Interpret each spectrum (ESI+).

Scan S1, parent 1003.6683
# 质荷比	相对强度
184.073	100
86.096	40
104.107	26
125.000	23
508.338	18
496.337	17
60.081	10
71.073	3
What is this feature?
Fragments with one fitting formula: 104.107 C5H14NO+, 86.096 C5H12N+, 60.081 C3H10N+. Possible markers: 104.107 (choline). Formula: undetermined. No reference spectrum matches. Observed at 7.5 min.

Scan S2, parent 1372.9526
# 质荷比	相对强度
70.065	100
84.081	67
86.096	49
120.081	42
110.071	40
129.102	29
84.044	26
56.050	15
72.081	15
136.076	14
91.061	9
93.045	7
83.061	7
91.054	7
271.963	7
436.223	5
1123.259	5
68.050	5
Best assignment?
Fragments with one fitting formula: 129.102 C6H13N2O+, 120.081 C8H10N+, 110.071 C5H8N3+, 93.045 C5H5N2+, 91.054 C7H7+, 86.096 C5H12N+, 84.081 C5H10N+, 84.044 C4H6NO+, 83.061 C4H7N2+, 72.081 C4H10N+, 70.065 C4H8N+, 68.050 C4H6N+, 56.050 C3H6N+. Possible markers: 120.081 (phenylalanine immonium), 110.071 (histidine immonium), 86.096 (leucine or isoleucine immonium). Formula: undetermined. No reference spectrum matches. Observed at 7.5 min.

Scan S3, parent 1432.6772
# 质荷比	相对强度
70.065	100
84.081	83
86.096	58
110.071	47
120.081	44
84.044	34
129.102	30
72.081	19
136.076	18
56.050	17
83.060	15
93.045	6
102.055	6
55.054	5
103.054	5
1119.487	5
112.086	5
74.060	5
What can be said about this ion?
Fragments with one fitting formula: 136.076 C8H10NO+, 129.102 C6H13N2O+, 120.081 C8H10N+, 110.071 C5H8N3+, 103.054 C8H7+, 102.055 C4H8NO2+, 93.045 C5H5N2+, 86.096 C5H12N+, 84.081 C5H10N+, 84.044 C4H6NO+, 83.060 C4H7N2+, 72.081 C4H10N+, 70.065 C4H8N+, 56.050 C3H6N+, 55.054 C4H7+. Possible markers: 136.076 (tyrosine immonium), 120.081 (phenylalanine immonium), 110.071 (histidine immonium). Formula: undetermined. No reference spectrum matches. Observed at 7.6 min.

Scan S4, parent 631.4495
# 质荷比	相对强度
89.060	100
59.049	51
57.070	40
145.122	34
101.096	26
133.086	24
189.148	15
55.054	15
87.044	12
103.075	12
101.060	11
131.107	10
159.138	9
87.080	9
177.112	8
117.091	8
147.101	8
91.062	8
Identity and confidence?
Fragments with one fitting formula: 159.138 C9H19O2+, 147.101 C7H15O3+, 145.122 C8H17O2+, 133.086 C6H13O3+, 131.107 C7H15O2+, 117.091 C6H13O2+, 103.075 C5H11O2+, 101.096 C6H13O+, 101.060 C5H9O2+, 89.060 C4H9O2+, 87.080 C5H11O+, 87.044 C4H7O2+, 59.049 C3H7O+, 57.070 C4H9+, 55.054 C4H7+. Possible markers: 133.086 (polyethylene glycol unit), 89.060 (polyethylene glycol unit). Formula: undetermined. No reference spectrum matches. Observed at 7.7 min.

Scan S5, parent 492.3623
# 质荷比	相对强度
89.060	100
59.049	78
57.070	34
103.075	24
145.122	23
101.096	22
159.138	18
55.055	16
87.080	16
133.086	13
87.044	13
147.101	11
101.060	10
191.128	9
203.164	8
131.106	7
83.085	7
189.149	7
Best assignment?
Fragments with one fitting formula: 159.138 C9H19O2+, 147.101 C7H15O3+, 145.122 C8H17O2+, 133.086 C6H13O3+, 131.106 C7H15O2+, 103.075 C5H11O2+, 101.096 C6H13O+, 101.060 C5H9O2+, 89.060 C4H9O2+, 87.080 C5H11O+, 87.044 C4H7O2+, 83.085 C6H11+, 59.049 C3H7O+, 57.070 C4H9+, 55.055 C4H7+. Possible markers: 89.060 (polyethylene glycol unit). Formula: undetermined. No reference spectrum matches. Observed at 7.7 min.

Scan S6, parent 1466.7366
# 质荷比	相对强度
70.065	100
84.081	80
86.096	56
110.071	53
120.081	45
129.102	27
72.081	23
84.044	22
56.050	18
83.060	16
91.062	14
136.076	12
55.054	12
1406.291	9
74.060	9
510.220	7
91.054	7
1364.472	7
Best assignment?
Fragments with one fitting formula: 136.076 C8H10NO+, 129.102 C6H13N2O+, 120.081 C8H10N+, 110.071 C5H8N3+, 91.054 C7H7+, 86.096 C5H12N+, 84.081 C5H10N+, 84.044 C4H6NO+, 83.060 C4H7N2+, 74.060 C3H8NO+, 72.081 C4H10N+, 70.065 C4H8N+, 56.050 C3H6N+, 55.054 C4H7+. Possible markers: 120.081 (phenylalanine immonium), 110.071 (histidine immonium), 86.096 (leucine or isoleucine immonium). Formula: undetermined. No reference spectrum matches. Observed at 7.9 min.

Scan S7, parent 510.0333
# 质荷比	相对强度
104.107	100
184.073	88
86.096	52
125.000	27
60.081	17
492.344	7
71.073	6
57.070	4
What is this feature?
Tentative formulas, best first: C14H17NNaO18+ (score 0.51, explains 93%). Top candidate: [M+Na]+ of C14H17NO18. Under C14H17NNaO18+: peaks explained: 86.096 C5H12N+, 60.081 C3H10N+, 57.070 C4H9+. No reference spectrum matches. Observed at 7.9 min.

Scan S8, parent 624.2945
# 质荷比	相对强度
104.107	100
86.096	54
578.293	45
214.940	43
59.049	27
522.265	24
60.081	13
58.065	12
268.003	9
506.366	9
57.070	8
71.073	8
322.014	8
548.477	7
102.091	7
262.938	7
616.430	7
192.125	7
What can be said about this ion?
Fragments with one fitting formula: 104.107 C5H14NO+, 102.091 C5H12NO+, 86.096 C5H12N+, 60.081 C3H10N+, 59.049 C3H7O+, 58.065 C3H8N+, 57.070 C4H9+. Possible markers: 104.107 (choline), 86.096 (leucine or isoleucine immonium). Formula: undetermined. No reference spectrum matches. Observed at 8.3 min.

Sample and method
Organism or sample type: Mus musculus
Mass spectrometer: Q Exactive
Study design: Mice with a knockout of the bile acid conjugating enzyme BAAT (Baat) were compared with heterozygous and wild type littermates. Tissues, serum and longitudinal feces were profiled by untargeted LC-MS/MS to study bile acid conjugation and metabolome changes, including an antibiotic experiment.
Material: blood serum
Extract: 70% methanol
Genotype: Baat knockout
Project: BAAT knockout mouse metabolome
